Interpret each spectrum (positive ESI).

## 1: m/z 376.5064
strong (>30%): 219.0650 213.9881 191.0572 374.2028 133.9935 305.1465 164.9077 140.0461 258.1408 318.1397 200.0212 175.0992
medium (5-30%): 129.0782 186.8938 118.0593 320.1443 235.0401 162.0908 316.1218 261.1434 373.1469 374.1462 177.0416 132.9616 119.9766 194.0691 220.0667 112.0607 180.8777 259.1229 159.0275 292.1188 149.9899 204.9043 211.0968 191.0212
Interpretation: Likely inorganic or metal-containing ion. A better scan would help confirm this. RT = 0.2 min

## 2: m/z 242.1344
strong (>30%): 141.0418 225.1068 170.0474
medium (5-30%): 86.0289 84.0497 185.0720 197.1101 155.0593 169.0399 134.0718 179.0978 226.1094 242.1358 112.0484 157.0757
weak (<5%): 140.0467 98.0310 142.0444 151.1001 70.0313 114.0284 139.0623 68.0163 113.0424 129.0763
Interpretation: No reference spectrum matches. No confident formula. Losses from the precursor: NH3 to 225.1068. RT = 0.2 min

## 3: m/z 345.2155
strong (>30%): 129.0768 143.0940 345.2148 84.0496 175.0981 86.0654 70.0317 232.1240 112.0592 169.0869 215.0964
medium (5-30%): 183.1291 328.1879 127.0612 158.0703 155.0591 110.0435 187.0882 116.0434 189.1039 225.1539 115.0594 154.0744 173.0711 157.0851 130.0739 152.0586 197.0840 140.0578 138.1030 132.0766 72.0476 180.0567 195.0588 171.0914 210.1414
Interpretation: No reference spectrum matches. No confident formula. Losses from the precursor: NH3 to 328.1879. Low-mass fragments fit 171.0914 C11H11N2+. RT = 0.4 min

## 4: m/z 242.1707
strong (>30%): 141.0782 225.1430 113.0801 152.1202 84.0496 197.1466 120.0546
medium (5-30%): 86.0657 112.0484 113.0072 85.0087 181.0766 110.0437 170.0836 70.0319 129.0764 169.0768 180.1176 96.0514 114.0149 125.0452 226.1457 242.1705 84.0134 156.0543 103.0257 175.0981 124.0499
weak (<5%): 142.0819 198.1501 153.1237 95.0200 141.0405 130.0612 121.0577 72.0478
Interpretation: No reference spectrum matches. No confident formula. Losses from the precursor: NH3 to 225.1430. RT = 0.5 min

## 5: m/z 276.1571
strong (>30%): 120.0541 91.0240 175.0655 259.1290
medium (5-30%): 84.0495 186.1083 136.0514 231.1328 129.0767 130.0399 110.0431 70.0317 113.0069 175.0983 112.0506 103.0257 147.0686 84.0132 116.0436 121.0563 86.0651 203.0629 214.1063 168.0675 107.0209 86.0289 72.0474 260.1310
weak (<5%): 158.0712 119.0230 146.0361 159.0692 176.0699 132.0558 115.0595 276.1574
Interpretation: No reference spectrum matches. No confident formula. Losses from the precursor: NH3 to 259.1290. Low-mass fragments fit 112.0506 C4H6N3O+. RT = 0.6 min

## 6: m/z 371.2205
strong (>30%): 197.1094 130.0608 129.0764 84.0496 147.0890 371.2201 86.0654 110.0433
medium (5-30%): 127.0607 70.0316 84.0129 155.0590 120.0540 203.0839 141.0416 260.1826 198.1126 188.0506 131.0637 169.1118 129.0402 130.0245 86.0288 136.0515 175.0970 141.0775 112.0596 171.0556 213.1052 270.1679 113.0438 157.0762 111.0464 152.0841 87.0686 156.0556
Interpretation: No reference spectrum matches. No confident formula. Low-mass fragments fit 157.0762 C10H9N2+, 156.0556 C9H6N3+. RT = 0.7 min

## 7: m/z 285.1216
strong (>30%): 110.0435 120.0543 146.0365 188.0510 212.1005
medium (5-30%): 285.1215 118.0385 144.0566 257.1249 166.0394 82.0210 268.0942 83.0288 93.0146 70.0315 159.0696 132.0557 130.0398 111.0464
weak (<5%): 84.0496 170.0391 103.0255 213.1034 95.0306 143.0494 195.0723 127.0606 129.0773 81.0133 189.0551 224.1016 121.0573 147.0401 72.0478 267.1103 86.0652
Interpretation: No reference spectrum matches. No confident formula. Low-mass fragments fit 132.0557 C7H6N3+. RT = 0.7 min

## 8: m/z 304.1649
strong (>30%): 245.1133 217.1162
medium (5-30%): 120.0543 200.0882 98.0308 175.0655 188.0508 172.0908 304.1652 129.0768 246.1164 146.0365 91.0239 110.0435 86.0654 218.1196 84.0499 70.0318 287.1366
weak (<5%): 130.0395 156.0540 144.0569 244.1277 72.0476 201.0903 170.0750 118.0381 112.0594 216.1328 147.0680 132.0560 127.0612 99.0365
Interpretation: Likely magnesium adduct ion: MgC14H29O3Cl+. RT = 0.8 min

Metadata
Organism or sample type: Paenibacillus
Instrument: impact HD
Preparation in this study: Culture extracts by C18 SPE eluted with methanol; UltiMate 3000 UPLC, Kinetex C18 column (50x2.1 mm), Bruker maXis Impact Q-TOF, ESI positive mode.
Run details: medium: Nutrient Broth; time: 48 h; material: bacterial culture extract
Project: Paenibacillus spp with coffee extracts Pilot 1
